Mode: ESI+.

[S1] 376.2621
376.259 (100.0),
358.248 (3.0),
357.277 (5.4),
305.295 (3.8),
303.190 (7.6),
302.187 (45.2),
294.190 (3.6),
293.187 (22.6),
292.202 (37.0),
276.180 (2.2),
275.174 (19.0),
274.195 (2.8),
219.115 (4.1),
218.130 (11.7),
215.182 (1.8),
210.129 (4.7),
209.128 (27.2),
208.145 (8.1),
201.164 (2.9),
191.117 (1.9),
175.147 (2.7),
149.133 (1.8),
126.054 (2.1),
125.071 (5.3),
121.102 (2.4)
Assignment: Tentatively CC(C)(C)C(=O)Nc1cc(NC(=O)C(C)(C)C)cc(NC(=O)C(C)(C)C)c1 or a related isomer (C21H33N3O3, [M+H]+). Class: Benzene and substituted derivatives. Observed at 318 s.
Candidates for C21H33N3O3 [M+H]+, with the chance of each: CC(C)(C)C(=O)Nc1cc(NC(=O)C(C)(C)C)cc(NC(=O)C(C)(C)C)c1, p=40%; something else, p=60%
Assigned peaks: 376.259 precursor; 302.187 C17H24N3O2+; 293.187 C16H25N2O3+; 292.202 C16H26N3O2+; 218.130 C12H16N3O+; 209.128 C11H17N2O2+; 208.145 C11H18N3O+; 201.164 C15H21+; 149.133 C11H17+; 126.054 C6H8NO2+; 125.071 C6H9N2O+; 121.102 C9H13+

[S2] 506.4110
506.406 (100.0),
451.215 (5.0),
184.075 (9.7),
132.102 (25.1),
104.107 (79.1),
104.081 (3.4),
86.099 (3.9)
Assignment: Small ions: 132.102 C6H14NO2+, 104.107 C5H14NO+. Often a marker: 104.107 (choline); isomers are possible. No confident formula. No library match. Observed at 456 s.

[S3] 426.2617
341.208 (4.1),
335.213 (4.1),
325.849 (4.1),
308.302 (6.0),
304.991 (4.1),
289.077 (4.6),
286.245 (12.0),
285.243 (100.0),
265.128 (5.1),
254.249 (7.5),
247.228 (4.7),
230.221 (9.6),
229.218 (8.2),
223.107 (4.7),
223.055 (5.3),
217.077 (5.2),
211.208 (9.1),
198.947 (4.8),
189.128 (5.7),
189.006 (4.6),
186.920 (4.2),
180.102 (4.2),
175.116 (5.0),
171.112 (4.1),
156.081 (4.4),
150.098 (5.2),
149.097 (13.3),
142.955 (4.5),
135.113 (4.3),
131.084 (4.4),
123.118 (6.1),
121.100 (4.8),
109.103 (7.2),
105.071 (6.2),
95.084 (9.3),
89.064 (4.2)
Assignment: Small ions: 149.097 C10H13O+, 123.118 C9H15+. No confident formula. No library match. Observed at 332 s.

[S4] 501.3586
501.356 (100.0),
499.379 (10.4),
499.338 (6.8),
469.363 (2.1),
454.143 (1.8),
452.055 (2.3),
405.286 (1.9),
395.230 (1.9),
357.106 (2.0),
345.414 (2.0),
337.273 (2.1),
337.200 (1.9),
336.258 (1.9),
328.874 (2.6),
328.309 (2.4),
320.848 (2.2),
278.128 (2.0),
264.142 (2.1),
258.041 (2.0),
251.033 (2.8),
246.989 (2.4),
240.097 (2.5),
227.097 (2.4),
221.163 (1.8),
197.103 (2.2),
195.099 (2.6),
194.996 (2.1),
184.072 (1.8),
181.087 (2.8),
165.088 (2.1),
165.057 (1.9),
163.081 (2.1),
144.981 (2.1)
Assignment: Composition C29H50NaO5+; not identified further. Another ion of the same compound would help confirm this. Observed at 455 s.

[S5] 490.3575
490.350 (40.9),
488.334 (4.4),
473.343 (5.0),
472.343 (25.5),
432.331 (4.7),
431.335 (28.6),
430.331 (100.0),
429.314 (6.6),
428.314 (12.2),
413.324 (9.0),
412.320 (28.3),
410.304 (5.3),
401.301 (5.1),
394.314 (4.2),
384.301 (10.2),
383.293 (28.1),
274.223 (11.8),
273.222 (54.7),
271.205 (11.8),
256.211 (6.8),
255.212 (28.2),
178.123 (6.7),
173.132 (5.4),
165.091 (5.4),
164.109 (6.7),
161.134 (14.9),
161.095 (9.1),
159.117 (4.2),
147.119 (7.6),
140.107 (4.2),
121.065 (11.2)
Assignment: Likely formula C29H47NO5 ([M+H]+, ion C29H48NO5+). Class: Steroids and steroid derivatives. A better scan would help confirm this. Observed at 255 s.
Assigned peaks: 490.350 precursor; 472.343 C29H46NO4+; 430.331 C27H44NO3+; 273.222 C19H29O+; 255.212 C19H27+; 178.123 C11H16NO+; 173.132 C13H17+; 165.091 C10H13O2+; 159.117 C12H15+; 140.107 C8H14NO+; 121.065 C8H9O+

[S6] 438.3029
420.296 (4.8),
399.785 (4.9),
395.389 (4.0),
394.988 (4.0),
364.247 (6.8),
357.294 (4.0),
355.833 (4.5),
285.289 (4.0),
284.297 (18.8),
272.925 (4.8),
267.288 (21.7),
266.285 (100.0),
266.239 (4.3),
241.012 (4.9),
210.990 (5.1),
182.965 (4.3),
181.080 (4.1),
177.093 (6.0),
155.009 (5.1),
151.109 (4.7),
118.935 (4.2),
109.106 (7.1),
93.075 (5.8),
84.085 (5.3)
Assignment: Tentative composition C21H45NO6P+. Observed at 441 s.
Assigned peaks: 284.297 C18H38NO+; 266.285 C18H36N+

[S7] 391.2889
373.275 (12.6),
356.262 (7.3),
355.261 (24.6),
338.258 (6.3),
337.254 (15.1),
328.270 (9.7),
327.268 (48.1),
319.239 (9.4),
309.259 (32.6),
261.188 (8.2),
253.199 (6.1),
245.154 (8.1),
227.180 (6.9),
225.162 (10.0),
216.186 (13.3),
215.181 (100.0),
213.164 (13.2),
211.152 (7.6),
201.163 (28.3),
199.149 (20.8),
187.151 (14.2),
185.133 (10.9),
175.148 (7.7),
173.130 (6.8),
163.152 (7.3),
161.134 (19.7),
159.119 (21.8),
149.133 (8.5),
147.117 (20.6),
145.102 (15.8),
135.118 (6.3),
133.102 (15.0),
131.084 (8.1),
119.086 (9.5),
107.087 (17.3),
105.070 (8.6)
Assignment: Likely formula C24H38O4 ([M+H]+, ion C24H39O4+). Class: Steroids and steroid derivatives. Observed at 297 s.
Candidates for C24H38O4 [M+H]+, with the chance of each: 3alpha,12beta-Dihydroxy-5beta-chol-9(11)-en-24-oic Acid, CC(CCC(=O)O)C1CCC2C3CCC4CC(O)CCC4(C)C3=CC(O)C12C, p=30%; 7beta-Hydroxy-12-oxo-5beta-cholan-24-oic Acid, CC(CCC(=O)O)C1CCC2C3C(O)CC4CCCCC4(C)C3CC(=O)C12C, p=8%; 3a,7k-chenodeoxy-cholic-acid, CC(CCC(=O)O)C1CCC2C3C(=O)CC4CC(O)CCC4(C)C3CCC12C, p=5%; CC(CC(O)C(=O)O)C1CCC2C3CCC4CCCCC4(C)C3CC(=O)C12C, p=4%; something else, p=53%
Assigned peaks: 373.275 C24H37O3+; 337.254 C24H33O+; 327.268 C23H35O+; 309.259 C23H33+; 245.154 C16H21O2+; 227.180 C17H23+; 215.181 C16H23+; 213.164 C16H21+; 199.149 C15H19+; 185.133 C14H17+; 161.134 C12H17+; 149.133 C11H17+; 147.117 C11H15+; 145.102 C11H13+; 135.118 C10H15+; 133.102 C10H13+; 119.086 C9H11+; 105.070 C8H9+

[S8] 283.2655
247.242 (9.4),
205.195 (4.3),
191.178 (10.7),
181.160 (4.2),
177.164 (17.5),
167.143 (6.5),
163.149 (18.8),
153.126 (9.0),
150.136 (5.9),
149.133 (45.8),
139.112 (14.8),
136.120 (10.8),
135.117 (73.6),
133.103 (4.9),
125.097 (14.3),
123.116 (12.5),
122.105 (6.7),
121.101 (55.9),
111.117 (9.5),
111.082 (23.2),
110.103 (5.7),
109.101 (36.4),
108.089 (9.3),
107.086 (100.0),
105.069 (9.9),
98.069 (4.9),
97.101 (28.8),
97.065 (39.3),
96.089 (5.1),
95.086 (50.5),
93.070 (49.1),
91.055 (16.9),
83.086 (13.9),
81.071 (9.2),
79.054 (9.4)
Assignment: Likely formula C18H34O2 ([M+H]+, ion C18H35O2+). Class: Fatty Acyls. Observed at 515 s.
Assigned peaks: 247.242 C18H31+; 205.195 C15H25+; 181.160 C12H21O+; 167.143 C11H19O+; 149.133 C11H17+; 139.112 C9H15O+; 135.117 C10H15+; 123.116 C9H15+; 121.101 C9H13+; 111.117 C8H15+; 111.082 C7H11O+; 109.101 C8H13+; 107.086 C8H11+; 105.069 C8H9+; 97.101 C7H13+; 97.065 C6H9O+; 95.086 C7H11+; 93.070 C7H9+; 91.055 C7H7+; 83.086 C6H11+; 81.071 C6H9+; 79.054 C6H7+

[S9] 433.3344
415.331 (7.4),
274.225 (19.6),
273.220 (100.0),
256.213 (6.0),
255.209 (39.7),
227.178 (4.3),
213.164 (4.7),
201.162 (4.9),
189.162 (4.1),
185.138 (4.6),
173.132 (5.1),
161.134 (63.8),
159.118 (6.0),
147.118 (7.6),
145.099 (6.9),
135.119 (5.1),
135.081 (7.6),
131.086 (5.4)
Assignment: Composition C27H45O4+; not identified further. A better scan would help confirm this. Observed at 482 s.

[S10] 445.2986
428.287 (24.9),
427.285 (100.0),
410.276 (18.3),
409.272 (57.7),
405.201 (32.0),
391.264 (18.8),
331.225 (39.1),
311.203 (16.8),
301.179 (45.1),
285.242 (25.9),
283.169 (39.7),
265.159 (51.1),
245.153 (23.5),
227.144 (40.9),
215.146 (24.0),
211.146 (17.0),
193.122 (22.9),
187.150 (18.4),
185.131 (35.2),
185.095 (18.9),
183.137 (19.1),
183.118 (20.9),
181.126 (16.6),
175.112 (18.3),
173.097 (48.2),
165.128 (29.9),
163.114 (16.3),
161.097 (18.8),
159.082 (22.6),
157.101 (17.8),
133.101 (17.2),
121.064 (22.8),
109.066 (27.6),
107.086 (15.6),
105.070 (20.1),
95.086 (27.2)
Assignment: Composition C27H41O5+; not identified further. A better scan would help confirm this. Observed at 345 s.

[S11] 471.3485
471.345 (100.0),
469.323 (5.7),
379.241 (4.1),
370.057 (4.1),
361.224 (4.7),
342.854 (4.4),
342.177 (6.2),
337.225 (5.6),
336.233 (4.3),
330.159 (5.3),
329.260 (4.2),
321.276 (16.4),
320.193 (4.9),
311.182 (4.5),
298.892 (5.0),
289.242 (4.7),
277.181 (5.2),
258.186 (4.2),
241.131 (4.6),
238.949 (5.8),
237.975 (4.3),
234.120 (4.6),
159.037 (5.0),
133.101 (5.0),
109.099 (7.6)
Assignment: Tentative composition C28H48NaO4+. A better scan would help confirm this. Observed at 564 s.

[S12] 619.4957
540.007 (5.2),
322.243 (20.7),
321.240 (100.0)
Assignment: Tentative composition C36H68NaO6+. Observed at 542 s.
Assigned peaks: 321.240 C18H34NaO3+

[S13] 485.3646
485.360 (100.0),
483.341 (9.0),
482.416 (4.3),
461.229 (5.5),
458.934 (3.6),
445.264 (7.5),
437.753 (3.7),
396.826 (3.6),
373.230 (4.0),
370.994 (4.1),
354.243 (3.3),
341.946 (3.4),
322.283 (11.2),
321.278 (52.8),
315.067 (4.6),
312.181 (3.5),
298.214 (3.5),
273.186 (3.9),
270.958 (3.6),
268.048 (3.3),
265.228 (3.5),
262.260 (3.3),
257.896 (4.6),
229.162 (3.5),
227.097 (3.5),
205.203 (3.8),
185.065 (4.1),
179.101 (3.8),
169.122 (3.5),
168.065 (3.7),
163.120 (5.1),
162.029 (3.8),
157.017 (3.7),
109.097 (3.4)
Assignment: Likely formula C29H50O4 ([M+Na]+, ion C29H50NaO4+). Class: Prenol lipids. Another ion of the same compound would help confirm this. Observed at 533 s.
Assigned peaks: 485.360 precursor; 321.278 C19H38NaO2+; 273.186 C18H25O2+; 169.122 C10H17O2+

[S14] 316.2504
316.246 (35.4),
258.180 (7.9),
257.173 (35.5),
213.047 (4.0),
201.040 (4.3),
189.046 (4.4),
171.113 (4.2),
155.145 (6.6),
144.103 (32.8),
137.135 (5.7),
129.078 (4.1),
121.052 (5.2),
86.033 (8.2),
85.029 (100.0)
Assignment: Composition C17H34NO4+; not identified further. Class: Fatty Acyls. A better scan would help confirm this. Observed at 255 s.
Assigned peaks: 316.246 precursor; 144.103 C7H14NO2+; 85.029 C4H5O2+

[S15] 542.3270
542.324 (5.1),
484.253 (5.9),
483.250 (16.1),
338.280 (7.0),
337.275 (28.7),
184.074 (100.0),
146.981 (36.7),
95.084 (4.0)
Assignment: Tentative composition C26H50NNaO7P+. Class: Glycerophospholipids. Observed at 386 s.
Assigned peaks: 542.324 precursor; 483.250 C23H41NaO7P+; 337.275 C21H37O3+; 146.981 C2H5NaO4P+

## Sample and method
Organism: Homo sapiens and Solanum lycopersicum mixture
MS platform: maXis
Study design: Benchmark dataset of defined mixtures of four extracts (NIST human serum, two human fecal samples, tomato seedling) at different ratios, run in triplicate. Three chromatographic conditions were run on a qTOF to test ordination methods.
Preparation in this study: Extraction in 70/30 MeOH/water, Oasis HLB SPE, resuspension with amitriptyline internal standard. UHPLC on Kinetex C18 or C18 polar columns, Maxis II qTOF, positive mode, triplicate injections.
This injection: serum percent: 75; material: mixture of human serum (NIST SRM 1950), human fecal extracts and tomato seedling extract; extract: 70/30 methanol/water, SPE Oasis HLB
Data set: Gradient benchmark dataset for ordination methods (q-TOF data only)
Keywords: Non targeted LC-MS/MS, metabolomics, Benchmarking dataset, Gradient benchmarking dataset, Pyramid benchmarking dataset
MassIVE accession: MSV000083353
